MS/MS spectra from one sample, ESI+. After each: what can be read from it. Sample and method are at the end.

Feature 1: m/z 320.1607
132.077=2
147.090=3
174.107=2
203.118=3
220.132=4
221.129=3
229.134=2
247.143=9 <C14H19N2O2+ loss of C2H3NO2>
248.149=2
274.155=100 <C15H20N3O2+ loss of CH2O2>
275.158=17
302.174=3
318.170=2
320.160=18 <C16H22N3O4+ (precursor)>
Interpretation: C16H22N3O4+; most likely C16H21N3O4 as [M+H]+. No structure assigned. Confidence 0.82. Eluted at 3.1 min.

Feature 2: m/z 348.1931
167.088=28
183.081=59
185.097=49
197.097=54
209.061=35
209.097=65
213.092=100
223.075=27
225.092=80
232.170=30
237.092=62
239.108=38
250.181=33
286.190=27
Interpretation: Candidate ion formulas, none certain: C18H26N3O4+ (score 0.33, explains 83%); C23H26NO2+ (score 0.16, explains 76%). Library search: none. Eluted at 3.6 min.

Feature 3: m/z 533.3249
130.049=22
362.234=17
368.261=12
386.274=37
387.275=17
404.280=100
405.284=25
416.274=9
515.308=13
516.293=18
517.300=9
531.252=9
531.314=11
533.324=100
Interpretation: Mass differences fit C5H7NO3 to 404.280. No formula scored well. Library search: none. Eluted at 4.5 min.

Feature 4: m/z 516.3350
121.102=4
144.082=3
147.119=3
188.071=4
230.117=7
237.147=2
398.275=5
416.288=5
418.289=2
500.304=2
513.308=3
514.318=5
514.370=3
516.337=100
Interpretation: Small ions: 121.102 C9H13+. No formula scored well. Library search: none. Eluted at 4.9 min.

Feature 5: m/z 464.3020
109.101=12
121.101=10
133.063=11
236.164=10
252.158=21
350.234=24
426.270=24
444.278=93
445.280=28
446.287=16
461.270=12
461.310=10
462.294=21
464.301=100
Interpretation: Small ions: 121.101 C9H13+, 109.101 C8H13+. Candidate ion formulas, none certain: C26H42NO6+ (score 0.30, explains 57%); C23H46NO6S+ (score 0.08, explains 62%). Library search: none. Eluted at 5.1 min.

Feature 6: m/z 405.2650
95.052=6
109.103=10
119.089=9
201.168=6
225.169=7
267.219=7
319.187=23
349.280=6
367.232=6
369.239=12 <C24H33O3+ loss of 2 H2O>
387.253=100 <C24H35O4+ loss of H2O>
388.257=20
388.294=8
403.292=8
Interpretation: Best ion formula, uncertain: C24H37O5+. Confidence 0.83. Eluted at 6.7 min.

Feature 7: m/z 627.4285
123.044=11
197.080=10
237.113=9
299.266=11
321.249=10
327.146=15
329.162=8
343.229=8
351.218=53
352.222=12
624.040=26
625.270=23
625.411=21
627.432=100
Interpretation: No formula scored well. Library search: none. Eluted at 7.3 min.

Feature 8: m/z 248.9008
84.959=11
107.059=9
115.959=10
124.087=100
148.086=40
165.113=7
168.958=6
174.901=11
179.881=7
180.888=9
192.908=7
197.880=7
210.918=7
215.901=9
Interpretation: Mass differences fit C2H2O3 to 174.901. No formula scored well. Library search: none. Eluted at 12.3 min.

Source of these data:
Source: Ceratotherium simum simum
Mass spectrometer: maXis
Preparation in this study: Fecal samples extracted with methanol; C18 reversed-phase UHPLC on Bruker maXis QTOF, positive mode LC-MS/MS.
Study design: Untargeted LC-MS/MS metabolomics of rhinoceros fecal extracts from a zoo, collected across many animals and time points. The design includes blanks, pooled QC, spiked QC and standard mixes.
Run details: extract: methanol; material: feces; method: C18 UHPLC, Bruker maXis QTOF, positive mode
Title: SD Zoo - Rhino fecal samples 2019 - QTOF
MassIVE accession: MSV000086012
